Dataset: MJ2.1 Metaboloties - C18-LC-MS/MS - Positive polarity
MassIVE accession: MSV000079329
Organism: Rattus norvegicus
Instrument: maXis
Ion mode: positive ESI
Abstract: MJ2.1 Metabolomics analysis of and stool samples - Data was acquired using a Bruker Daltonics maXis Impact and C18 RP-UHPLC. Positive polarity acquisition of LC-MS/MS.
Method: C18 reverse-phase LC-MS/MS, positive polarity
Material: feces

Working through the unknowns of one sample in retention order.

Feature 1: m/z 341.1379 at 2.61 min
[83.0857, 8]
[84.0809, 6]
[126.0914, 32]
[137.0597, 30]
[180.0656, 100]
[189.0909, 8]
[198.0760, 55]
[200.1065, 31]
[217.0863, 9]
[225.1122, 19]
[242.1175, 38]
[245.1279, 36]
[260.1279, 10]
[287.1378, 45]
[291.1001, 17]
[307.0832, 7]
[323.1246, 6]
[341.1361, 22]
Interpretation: The ion is C20H21O5+. A better scan would help confirm this. Much of the strong signal is not assigned to this ion.

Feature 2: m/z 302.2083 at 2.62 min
[75.0554, 10] <C2H7N2O+>
[84.0808, 5] <C5H10N+>
[86.0965, 100] <C5H12N+>
[132.1015, 10] <C6H14NO2+>
[140.0702, 4] <C7H10NO2+>
[143.1179, 88] <C7H15N2O+>
[171.1127, 24] <C8H15N2O2+>
Interpretation: [M+H]+ of C14H27N3O4; a weak lead is Gly-Leu-Ile, CCC(C)C(NC(=O)C(CC(C)C)NC(=O)CN)C(=O)O or something close to it.
Chance of each structure for C14H27N3O4 [M+H]+: 17% Gly-Ile-Ile, CCC(C)C(NC(=O)C(NC(=O)CN)C(C)CC)C(=O)O | 5% Gly-Leu-Ile, CCC(C)C(NC(=O)C(CC(C)C)NC(=O)CN)C(=O)O | 4% Gly-Ile-Leu, CCC(C)C(NC(=O)CN)C(=O)NC(CC(C)C)C(=O)O | 74% none of these

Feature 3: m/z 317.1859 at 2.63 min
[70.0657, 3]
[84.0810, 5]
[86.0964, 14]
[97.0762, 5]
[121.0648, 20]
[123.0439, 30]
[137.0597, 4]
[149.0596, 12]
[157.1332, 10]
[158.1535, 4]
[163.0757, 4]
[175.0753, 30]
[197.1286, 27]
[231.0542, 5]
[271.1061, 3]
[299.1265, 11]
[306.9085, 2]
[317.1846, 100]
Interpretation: Tentative formulas, best first: C18H25N2O3+, score 0.87. Top candidate: [M+H]+ of C18H24N2O3. Under C18H25N2O3+: fragments: 197.1286 C10H17N2O2+, 175.0753 C11H11O2+, 163.0757 C10H11O2+, 158.1535 C9H20NO+, 157.1332 C8H17N2O+, 149.0596 C9H9O2+, 137.0597 C8H9O2+, 123.0439 C7H7O2+, 121.0648 C8H9O+, 97.0762 C5H9N2+, 86.0964 C5H12N+, 84.0810 C5H10N+, 70.0657 C4H8N+. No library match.

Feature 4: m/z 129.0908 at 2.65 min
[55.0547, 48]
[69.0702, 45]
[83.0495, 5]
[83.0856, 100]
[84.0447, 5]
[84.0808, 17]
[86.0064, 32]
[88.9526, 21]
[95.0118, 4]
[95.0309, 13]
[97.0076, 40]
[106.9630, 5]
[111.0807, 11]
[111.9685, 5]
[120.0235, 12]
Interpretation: Precursor loses H2O to 111.0807, CH2O2 to 83.0856, C2H4O2 to 69.0702. Small ions: 111.0807 C7H11O+, 84.0808 C5H10N+, 83.0856 C6H11+, 69.0702 C5H9+, 55.0547 C4H7+. Possible markers: 84.0808 (lysine or pipecolate immonium). No formula scored well. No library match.

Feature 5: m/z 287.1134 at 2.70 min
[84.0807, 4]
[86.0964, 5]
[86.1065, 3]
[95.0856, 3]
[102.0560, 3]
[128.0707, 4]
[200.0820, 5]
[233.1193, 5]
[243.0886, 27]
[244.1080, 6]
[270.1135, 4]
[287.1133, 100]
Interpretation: Tentative composition C14H15N4O3+.

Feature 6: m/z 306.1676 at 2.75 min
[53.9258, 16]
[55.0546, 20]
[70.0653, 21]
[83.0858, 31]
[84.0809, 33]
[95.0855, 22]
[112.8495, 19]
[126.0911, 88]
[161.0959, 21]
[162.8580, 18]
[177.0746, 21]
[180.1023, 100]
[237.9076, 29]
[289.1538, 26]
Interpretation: Small ions: 95.0855 C7H11+, 84.0809 C5H10N+, 83.0858 C6H11+, 70.0653 C4H8N+, 55.0546 C4H7+. Possible markers: 84.0809 (lysine or pipecolate immonium), 70.0653 (proline immonium). No formula scored well. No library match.

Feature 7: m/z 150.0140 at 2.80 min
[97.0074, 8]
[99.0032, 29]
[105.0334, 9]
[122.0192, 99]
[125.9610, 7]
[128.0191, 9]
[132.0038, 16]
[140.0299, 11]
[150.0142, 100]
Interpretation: Precursor loses H2O to 132.0038, CO to 122.0192. No formula scored well. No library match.

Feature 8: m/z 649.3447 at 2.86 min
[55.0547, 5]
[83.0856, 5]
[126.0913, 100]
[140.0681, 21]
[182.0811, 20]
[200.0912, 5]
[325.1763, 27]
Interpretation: Small ions: 126.0913 C7H12NO+, 83.0856 C6H11+. Tentative formulas, best first: C35H50N2NaO8+, score 0.23. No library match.
